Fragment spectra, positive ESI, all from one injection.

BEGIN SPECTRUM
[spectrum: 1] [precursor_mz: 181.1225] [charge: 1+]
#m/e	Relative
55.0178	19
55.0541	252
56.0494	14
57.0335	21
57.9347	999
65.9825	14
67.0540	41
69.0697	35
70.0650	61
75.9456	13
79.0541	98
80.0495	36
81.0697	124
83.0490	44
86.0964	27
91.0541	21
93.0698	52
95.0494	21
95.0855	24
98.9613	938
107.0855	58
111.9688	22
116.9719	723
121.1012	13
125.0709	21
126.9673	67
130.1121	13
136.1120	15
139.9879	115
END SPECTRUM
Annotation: Tentative composition C11H17O2+. Much of the strong signal is not assigned to this ion. Retention time: 8.5 min.

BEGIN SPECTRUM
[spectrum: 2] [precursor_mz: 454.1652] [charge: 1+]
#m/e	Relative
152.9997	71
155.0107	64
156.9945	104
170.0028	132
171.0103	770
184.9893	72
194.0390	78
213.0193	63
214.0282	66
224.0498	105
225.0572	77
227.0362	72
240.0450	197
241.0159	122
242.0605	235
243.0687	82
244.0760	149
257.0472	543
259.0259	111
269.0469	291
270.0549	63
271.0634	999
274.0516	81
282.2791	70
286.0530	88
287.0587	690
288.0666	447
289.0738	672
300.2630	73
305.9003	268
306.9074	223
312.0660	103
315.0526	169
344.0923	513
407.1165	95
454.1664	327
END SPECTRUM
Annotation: Likely iron adduct ion: FeC18H37NO6Cl+. (p = 0.72). Retention time: 8.5 min.

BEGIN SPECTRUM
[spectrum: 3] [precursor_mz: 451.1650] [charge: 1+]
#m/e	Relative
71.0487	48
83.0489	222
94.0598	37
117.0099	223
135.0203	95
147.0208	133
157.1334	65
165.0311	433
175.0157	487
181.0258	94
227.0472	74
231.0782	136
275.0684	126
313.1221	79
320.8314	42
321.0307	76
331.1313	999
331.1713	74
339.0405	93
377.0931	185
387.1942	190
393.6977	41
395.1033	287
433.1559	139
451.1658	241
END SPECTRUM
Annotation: Tentative composition C19H33O8P2+. Retention time: 8.5 min.

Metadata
Species: Amycolatopsis japonicum
Mass spectrometer: Orbitrap ID-X
Preparation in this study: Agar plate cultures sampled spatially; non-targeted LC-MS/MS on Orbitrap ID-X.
Setting: agar plate
Project: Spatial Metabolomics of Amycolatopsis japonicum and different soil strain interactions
